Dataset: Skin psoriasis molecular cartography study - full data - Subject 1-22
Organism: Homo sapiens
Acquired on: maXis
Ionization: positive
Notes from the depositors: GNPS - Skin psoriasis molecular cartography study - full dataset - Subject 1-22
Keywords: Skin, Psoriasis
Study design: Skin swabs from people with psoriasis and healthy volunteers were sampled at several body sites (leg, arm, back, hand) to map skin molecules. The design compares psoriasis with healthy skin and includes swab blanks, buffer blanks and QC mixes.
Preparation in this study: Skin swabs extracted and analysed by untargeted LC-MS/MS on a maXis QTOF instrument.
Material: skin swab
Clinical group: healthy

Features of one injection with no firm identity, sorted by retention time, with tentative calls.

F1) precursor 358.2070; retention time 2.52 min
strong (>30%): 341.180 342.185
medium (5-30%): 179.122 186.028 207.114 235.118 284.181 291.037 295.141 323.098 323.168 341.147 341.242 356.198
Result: Ion formula probably C15H28N5O5+.

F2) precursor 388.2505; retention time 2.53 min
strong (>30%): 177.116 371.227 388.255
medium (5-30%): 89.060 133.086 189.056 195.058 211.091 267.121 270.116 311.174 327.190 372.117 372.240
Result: Ion formula probably C16H38NO9+. This scan alone may not settle the call. Estimated probability 0.52.
Annotated peaks: 388.255: C16H38NO9+ (precursor) | 371.227: C16H35O9+ | 177.116: C11H15NO+• | 133.086: C6H13O3+ | 89.060: C4H9O2+

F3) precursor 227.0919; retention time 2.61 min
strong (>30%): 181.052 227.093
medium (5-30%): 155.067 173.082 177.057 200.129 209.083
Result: Composition C11H15O5+; not identified further. This scan alone may not settle the call. Much of the strong signal is not assigned to this ion.

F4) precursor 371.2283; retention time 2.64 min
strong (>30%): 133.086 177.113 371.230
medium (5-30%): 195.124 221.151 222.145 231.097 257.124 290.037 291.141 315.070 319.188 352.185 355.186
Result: Ion formula probably C16H35O9+. This scan alone may not settle the call. Estimated probability 0.88.
Annotated peaks: 371.230: C16H35O9+ (precursor) | 291.141: C13H23O7+ | 257.124: C9H21O8+ | 177.113: C8H17O4+ | 133.086: C6H13O3+

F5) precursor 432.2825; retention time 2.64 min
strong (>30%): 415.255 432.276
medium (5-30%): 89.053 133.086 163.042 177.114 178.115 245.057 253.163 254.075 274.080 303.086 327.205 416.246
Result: Likely Nonaethylene glycol, OCCOCCOCCOCCOCCOCCOCCOCCOCCO (C18H38O10, [M+NH4]+). This scan alone may not settle the call. Estimated probability 0.73.
Annotated peaks: 432.276: C18H42NO10+ (precursor) | 416.246: C17H38NO10+ | 415.255: C18H39O10+ | 327.205: C17H29NO5+• | 253.163: C11H25O6+ from *COCCOCCOCCOCCOCCO | 177.114: C11H15NO+• | 133.086: C6H13O3+ from *CCOCCOCCO
Chance of each structure for C18H38O10 [M+NH4]+: 0.73 Nonaethylene glycol, OCCOCCOCCOCCOCCOCCOCCOCCOCCO | 0.27 something else

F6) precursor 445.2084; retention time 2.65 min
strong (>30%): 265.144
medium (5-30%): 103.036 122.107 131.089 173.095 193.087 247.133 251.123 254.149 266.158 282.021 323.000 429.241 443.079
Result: Likely dihydrophaseic acid 4-O-glucoside, CC(C=CC1(O)C2(C)COC1(C)CC(OC1OC(CO)C(O)C(O)C1O)C2)=CC(=O)O or a close isomer (C21H32O10, [M+H]+). Estimated probability 0.77.
Annotated peaks: 265.144: C15H21O4+ | 247.133: C15H19O3+ | 193.087: C11H13O3+ | 173.095: C12H13O+
Chance of each structure for C21H32O10 [M+H]+: 0.77 dihydrophaseic acid 4-O-glucoside, CC(C=CC1(O)C2(C)COC1(C)CC(OC1OC(CO)C(O)C(O)C1O)C2)=CC(=O)O | 0.23 something else

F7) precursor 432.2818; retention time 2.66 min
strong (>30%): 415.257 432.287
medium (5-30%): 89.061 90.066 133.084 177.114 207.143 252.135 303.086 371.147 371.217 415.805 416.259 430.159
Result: Ion formula probably C18H42NO10+. This scan alone may not settle the call. Estimated probability 0.84.
Annotated peaks: 415.257: C18H39O10+ | 177.114: C11H15NO+•

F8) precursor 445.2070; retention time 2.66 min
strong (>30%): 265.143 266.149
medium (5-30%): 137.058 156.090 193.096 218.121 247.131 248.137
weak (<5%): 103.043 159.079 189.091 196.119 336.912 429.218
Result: C21H33O10+; most likely C21H32O10 as [M+H]+. No structure assigned. Estimated probability 0.80.
Annotated peaks: 265.143: C15H21O4+ | 247.131: C15H19O3+ | 189.091: C12H13O2+
Chance of each structure for C21H32O10 [M+H]+: 0.14 dihydrophaseic acid 4-O-glucoside, CC(C=CC1(O)C2(C)COC1(C)CC(OC1OC(CO)C(O)C(O)C1O)C2)=CC(=O)O | 0.86 something else

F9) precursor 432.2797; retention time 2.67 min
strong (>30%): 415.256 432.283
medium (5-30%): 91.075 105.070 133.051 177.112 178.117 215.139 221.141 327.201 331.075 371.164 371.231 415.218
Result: Ion formula probably C18H42NO10+. This ion alone may not settle the call. Estimated probability 0.59.
Annotated peaks: 432.283: C18H42NO10+ (precursor) | 415.256: C18H39O10+ | 327.201: C14H31O8+ | 221.141: C13H19NO2+• | 177.112: C8H17O4+ | 105.070: C8H9+ | 91.075: C4H11O2+

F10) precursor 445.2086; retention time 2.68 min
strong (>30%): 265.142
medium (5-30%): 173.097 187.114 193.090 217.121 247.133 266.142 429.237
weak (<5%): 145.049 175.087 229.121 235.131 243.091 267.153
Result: [M+H]+ of C21H32O10; a weak lead is dihydrophaseic acid 4-O-glucoside, CC(C=CC1(O)C2(C)COC1(C)CC(OC1OC(CO)C(O)C(O)C1O)C2)=CC(=O)O or something close to it. Likely class: Prenol lipids. Estimated probability 0.67.
Annotated peaks: 265.142: C15H21O4+ | 247.133: C15H19O3+ | 235.131: C14H19O3+ | 229.121: C15H17O2+ | 217.121: C14H17O2+ | 173.097: C12H13O+ | 145.049: C6H9O4+
Chance of each structure for C21H32O10 [M+H]+: 0.67 dihydrophaseic acid 4-O-glucoside, CC(C=CC1(O)C2(C)COC1(C)CC(OC1OC(CO)C(O)C(O)C1O)C2)=CC(=O)O | 0.09 CC1C2(OC3OC(CO)C(O)C(O)C3O)CC34CC(=O)OC3(CC(O)C4C)C1(C)CO2 | 0.24 something else

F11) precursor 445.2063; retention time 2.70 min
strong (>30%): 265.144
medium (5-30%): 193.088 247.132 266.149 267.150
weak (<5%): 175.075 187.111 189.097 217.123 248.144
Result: [M+H]+ of C21H32O10; a weak lead is dihydrophaseic acid 4-O-glucoside, CC(C=CC1(O)C2(C)COC1(C)CC(OC1OC(CO)C(O)C(O)C1O)C2)=CC(=O)O or something close to it. Likely class: Prenol lipids. Estimated probability 0.69.
Annotated peaks: 265.144: C15H21O4+ | 247.132: C15H19O3+ | 217.123: C14H17O2+ | 187.111: C13H15O+
Chance of each structure for C21H32O10 [M+H]+: 0.69 dihydrophaseic acid 4-O-glucoside, CC(C=CC1(O)C2(C)COC1(C)CC(OC1OC(CO)C(O)C(O)C1O)C2)=CC(=O)O | 0.09 CC1C2(OC3OC(CO)C(O)C(O)C3O)CC34CC(=O)OC3(CC(O)C4C)C1(C)CO2 | 0.22 something else

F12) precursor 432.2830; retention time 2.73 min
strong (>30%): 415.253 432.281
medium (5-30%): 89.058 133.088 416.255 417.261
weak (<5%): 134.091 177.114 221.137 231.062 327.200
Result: Likely Nonaethylene glycol, OCCOCCOCCOCCOCCOCCOCCOCCOCCO (C18H38O10, [M+NH4]+). Estimated probability 0.85.
Annotated peaks: 432.281: C18H42NO10+ (precursor) | 415.253: C18H39O10+ | 327.200: C14H31O8+ from *OCCOCCOCCOCCOCCOCCOCCO | 221.137: C10H21O5+ from *CCOCCOCCOCCOCCO | 89.058: C4H9O2+ from *CCOCCO
Chance of each structure for C18H38O10 [M+NH4]+: 0.85 Nonaethylene glycol, OCCOCCOCCOCCOCCOCCOCCOCCOCCO | 0.15 something else

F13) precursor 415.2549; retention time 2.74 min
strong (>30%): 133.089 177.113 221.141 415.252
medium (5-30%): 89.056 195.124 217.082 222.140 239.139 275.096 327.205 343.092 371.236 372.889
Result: Likely Nonaethylene glycol, OCCOCCOCCOCCOCCOCCOCCOCCOCCO (C18H38O10, [M+H]+).

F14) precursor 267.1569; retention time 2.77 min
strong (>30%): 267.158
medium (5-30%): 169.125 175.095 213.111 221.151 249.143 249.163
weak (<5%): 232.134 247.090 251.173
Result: Ion formula probably C15H23O4+. This scan alone may not settle the call.

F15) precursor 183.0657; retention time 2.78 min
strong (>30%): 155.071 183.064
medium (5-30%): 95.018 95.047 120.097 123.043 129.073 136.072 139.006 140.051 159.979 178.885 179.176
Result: C9H11O4+; most likely C9H10O4 as [M+H]+. No structure assigned.

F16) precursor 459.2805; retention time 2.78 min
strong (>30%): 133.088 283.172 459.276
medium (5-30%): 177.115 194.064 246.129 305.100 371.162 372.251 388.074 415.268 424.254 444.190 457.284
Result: Composition C20H43O11+; not identified further. This scan alone may not settle the call. Much of the strong signal is not assigned to this ion.

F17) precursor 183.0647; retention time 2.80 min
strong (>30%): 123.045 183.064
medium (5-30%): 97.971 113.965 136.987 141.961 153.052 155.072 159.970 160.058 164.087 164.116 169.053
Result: Composition C9H11O4+; not identified further. This scan alone may not settle the call.

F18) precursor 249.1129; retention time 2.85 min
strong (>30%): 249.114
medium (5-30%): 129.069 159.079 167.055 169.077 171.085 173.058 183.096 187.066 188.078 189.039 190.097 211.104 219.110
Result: Composition C14H17O4+; not identified further. This scan alone may not settle the call.

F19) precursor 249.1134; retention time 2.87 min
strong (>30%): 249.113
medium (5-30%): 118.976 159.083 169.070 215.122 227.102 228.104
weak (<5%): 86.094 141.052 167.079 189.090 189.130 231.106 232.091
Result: Ion formula probably C14H17O4+. This scan alone may not settle the call.

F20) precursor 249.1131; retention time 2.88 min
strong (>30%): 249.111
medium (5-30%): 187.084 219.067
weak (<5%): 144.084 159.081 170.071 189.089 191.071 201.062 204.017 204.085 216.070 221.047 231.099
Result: Ion formula probably C14H17O4+. This scan alone may not settle the call.

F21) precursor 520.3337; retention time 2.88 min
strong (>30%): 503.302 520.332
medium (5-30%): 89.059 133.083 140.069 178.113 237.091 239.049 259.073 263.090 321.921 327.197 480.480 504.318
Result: Likely undecaethylene glycol, OCCOCCOCCOCCOCCOCCOCCOCCOCCOCCOCCO (C22H46O12, [M+NH4]+).

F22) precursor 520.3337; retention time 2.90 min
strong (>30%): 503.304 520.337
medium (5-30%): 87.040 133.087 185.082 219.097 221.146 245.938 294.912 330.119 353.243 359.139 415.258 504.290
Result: Likely undecaethylene glycol, OCCOCCOCCOCCOCCOCCOCCOCCOCCOCCOCCO (C22H46O12, [M+NH4]+). This scan alone may not settle the call. Estimated probability 0.70.
Annotated peaks: 520.337: C22H50NO12+ (precursor) | 503.304: C22H47O12+ | 415.258: C21H37NO7+• | 185.082: C9H13O4+ | 133.087: C6H13O3+ from *CCOCCOCCO
Chance of each structure for C22H46O12 [M+NH4]+: 0.70 undecaethylene glycol, OCCOCCOCCOCCOCCOCCOCCOCCOCCOCCOCCO | 0.30 something else

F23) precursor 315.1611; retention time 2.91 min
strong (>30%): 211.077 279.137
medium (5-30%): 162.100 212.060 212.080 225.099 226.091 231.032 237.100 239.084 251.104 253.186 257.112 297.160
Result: Composition C19H23O4+; not identified further. This scan alone may not settle the call. Much of the strong signal is not assigned to this ion.

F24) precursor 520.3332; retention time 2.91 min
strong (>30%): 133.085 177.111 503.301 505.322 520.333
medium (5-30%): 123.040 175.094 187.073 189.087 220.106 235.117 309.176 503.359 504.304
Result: Ion formula probably C22H50NO12+.

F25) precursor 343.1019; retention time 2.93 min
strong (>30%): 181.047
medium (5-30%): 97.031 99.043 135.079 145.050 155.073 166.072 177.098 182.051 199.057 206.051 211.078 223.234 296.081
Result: Composition C15H19O9+; not identified further. This scan alone may not settle the call. Much of the strong signal is not assigned to this ion.

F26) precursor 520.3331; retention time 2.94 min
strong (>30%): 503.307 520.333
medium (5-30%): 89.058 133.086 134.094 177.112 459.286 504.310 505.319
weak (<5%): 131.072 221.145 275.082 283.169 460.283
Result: Likely undecaethylene glycol, OCCOCCOCCOCCOCCOCCOCCOCCOCCOCCOCCO (C22H46O12, [M+NH4]+). This scan alone may not settle the call. Estimated probability 0.78.
Annotated peaks: 520.333: C22H50NO12+ (precursor) | 503.307: C22H47O12+ | 283.169: C19H23O2+ | 177.112: C8H17O4+ from *CCOCCOCCOCCO | 133.086: C6H13O3+ from *CCOCCOCCO
Chance of each structure for C22H46O12 [M+NH4]+: 0.78 undecaethylene glycol, OCCOCCOCCOCCOCCOCCOCCOCCOCCOCCOCCO | 0.22 something else

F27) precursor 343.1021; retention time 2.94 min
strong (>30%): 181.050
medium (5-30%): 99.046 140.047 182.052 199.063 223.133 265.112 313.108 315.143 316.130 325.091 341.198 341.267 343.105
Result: Ion formula probably C13H20NaO9+. This scan alone may not settle the call. Estimated probability 0.81.
Annotated peaks: 325.091: C13H18NaO8+ | 181.050: C9H9O4+

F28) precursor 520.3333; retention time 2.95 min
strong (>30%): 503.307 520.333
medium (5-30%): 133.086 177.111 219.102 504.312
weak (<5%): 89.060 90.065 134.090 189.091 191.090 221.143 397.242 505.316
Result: Likely undecaethylene glycol, OCCOCCOCCOCCOCCOCCOCCOCCOCCOCCOCCO (C22H46O12, [M+NH4]+). Likely class: Organooxygen compounds. This scan alone may not settle the call. Estimated probability 0.71.
Annotated peaks: 520.333: C22H50NO12+ (precursor) | 503.307: C22H47O12+ | 219.102: C13H15O3+ | 177.111: C8H17O4+ from *CCOCCOCCOCCO | 133.086: C6H13O3+ from *CCOCCOCCO
Chance of each structure for C22H46O12 [M+NH4]+: 0.71 undecaethylene glycol, OCCOCCOCCOCCOCCOCCOCCOCCOCCOCCOCCO | 0.29 something else

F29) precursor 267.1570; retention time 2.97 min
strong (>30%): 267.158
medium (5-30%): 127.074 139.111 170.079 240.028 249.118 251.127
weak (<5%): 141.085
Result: Ion formula probably C15H23O4+. This scan alone may not settle the call.
